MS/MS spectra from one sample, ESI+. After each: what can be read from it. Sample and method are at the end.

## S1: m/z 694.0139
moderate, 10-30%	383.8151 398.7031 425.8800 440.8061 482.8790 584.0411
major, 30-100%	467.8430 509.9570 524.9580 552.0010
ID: Reads as inorganic or metal-containing ion. Confidence 0.65. tR 3287 s.

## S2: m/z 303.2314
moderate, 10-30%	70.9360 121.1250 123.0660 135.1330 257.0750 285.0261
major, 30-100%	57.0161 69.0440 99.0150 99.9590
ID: No confident formula. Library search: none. tR 3288 s.

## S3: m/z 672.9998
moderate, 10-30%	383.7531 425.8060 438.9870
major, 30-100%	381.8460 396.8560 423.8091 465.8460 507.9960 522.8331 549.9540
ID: Reads as inorganic or metal-containing ion. Confidence 0.65. tR 3288 s.

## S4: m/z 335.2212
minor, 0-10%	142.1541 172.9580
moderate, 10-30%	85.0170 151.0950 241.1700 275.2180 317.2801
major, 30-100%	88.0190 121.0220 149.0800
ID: Tentative composition C20H31O4+. tR 3288 s.

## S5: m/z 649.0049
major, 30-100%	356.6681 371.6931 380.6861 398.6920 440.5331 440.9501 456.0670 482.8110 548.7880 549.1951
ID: Reads as inorganic or metal-containing ion. Confidence 0.65. tR 3288 s.

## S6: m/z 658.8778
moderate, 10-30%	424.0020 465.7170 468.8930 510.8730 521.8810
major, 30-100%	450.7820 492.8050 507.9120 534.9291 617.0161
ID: Reads as inorganic or metal-containing ion. Confidence 0.65. tR 3293 s.

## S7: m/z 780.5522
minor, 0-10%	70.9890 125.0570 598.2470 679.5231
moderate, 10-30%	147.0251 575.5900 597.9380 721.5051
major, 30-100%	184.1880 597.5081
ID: Tentative composition C44H79NO8P+. A better scan would help confirm this. Some main peaks are unassigned, so the spectrum may be mixed. tR 3287 s.

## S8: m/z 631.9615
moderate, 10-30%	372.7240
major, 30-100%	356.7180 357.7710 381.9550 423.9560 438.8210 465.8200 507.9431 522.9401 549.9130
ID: Reads as inorganic or metal-containing ion. Confidence 0.65. tR 3294 s.

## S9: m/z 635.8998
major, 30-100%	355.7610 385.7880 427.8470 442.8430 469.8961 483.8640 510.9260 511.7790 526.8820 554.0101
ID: Reads as inorganic or metal-containing ion. Confidence 0.65. tR 3286 s.

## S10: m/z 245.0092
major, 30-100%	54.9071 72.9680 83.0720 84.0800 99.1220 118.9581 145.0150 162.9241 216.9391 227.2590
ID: No confident formula. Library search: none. tR 3291 s.

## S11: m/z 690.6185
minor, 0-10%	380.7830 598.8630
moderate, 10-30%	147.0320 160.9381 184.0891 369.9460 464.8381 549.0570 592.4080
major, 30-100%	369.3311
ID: Tentative composition C47H80NO2+. A better scan would help confirm this. Some main peaks are unassigned, so the spectrum may be mixed. tR 3288 s.

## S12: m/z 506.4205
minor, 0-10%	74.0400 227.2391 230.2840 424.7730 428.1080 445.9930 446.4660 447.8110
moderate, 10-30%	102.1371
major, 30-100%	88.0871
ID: Tentative composition C31H56NO4+. A better scan would help confirm this. Confidence 0.79. tR 3291 s.

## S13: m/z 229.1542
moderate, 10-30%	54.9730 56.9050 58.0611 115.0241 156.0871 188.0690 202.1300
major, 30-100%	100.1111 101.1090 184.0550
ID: Tentative composition C11H21N2O3+. A better scan would help confirm this. Some main peaks are unassigned, so the spectrum may be mixed. tR 3288 s.

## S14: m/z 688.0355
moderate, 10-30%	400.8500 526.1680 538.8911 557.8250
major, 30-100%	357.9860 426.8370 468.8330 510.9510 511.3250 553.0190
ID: Reads as inorganic or metal-containing ion. Confidence 0.65. tR 3288 s.

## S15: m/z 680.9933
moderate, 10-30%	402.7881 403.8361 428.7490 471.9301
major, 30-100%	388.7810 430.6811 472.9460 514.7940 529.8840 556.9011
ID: Reads as inorganic or metal-containing ion. Confidence 0.65. tR 3294 s.

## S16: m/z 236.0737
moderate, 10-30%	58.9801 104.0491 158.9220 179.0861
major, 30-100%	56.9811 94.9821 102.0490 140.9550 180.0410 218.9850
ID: No confident formula. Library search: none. tR 3292 s.

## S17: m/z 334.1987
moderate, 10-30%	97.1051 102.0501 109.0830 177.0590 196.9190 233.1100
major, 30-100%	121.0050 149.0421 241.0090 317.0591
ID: Tentative composition C17H29NNaO4+. Another ion of the same compound would help confirm this. Some main peaks are unassigned, so the spectrum may be mixed. tR 3289 s.

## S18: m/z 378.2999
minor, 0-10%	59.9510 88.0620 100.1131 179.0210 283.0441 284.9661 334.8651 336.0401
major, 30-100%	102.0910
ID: Tentative composition C23H40NO3+. Confidence 0.83. tR 3288 s.
Peak formulas, by exact mass: 102.0910 = C5H12NO+

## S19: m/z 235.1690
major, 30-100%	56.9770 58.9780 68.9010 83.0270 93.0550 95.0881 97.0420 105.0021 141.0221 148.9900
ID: Tentative composition C15H23O2+. Some main peaks are unassigned, so the spectrum may be mixed. tR 3287 s.

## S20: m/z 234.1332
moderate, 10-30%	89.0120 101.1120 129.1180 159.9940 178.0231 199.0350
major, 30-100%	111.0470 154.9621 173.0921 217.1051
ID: Tentative composition C10H20NO5+. A better scan would help confirm this. Some main peaks are unassigned, so the spectrum may be mixed. tR 3287 s.

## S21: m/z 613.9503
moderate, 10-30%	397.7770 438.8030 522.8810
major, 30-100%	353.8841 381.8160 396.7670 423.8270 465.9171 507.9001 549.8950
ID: Reads as inorganic or metal-containing ion. Confidence 0.65. tR 3288 s.

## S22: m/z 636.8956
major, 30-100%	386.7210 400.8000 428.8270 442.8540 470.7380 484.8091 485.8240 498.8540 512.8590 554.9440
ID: Reads as inorganic or metal-containing ion. Confidence 0.65. tR 3292 s.

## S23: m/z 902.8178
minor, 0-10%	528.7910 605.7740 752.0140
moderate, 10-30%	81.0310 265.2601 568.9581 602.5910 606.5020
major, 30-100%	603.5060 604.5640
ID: Composition C57H108NO6+; not identified further. tR 3292 s.

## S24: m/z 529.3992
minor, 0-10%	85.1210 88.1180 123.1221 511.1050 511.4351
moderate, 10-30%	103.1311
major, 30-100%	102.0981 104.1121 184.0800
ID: Tentative composition C32H53N2O4+. A better scan would help confirm this. Some main peaks are unassigned, so the spectrum may be mixed. tR 3289 s.

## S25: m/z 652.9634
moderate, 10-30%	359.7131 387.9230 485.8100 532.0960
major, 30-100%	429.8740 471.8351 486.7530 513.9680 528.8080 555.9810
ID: Reads as inorganic or metal-containing ion. Confidence 0.65. tR 3288 s.

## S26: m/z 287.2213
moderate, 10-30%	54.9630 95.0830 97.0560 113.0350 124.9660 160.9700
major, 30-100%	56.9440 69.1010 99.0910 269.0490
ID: Tentative composition C16H31O4+. A better scan would help confirm this. Some main peaks are unassigned, so the spectrum may be mixed. tR 3292 s.

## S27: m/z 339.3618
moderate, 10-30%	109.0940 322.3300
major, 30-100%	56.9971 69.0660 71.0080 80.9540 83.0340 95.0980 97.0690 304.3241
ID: Neutral losses: H2O + NH3 to 304.3241. No confident formula. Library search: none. tR 3293 s.

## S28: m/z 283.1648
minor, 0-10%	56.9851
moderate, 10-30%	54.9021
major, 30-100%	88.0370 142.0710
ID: Tentative composition C14H23N2O4+. A better scan would help confirm this. Some main peaks are unassigned, so the spectrum may be mixed. tR 3287 s.

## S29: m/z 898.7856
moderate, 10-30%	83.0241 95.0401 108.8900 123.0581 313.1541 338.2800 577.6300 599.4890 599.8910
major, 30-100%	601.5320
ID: Tentative composition C57H104NO6+. tR 3288 s.

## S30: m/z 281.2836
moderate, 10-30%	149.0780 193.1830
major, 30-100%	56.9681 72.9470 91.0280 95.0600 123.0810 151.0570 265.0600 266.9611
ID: No confident formula. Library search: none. tR 3286 s.

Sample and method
Sample origin: Homo sapiens
MS platform: Orbitrap Eclipse
Study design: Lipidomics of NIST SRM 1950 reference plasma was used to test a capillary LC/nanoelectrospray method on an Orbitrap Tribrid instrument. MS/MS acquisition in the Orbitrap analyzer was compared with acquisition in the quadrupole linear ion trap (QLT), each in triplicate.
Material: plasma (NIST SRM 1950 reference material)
Method: MS/MS in quadrupole linear ion trap
Dataset: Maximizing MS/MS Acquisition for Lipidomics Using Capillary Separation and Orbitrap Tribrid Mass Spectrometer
Tags: lipidomics, nanoLC, tribrid instrument
MassIVE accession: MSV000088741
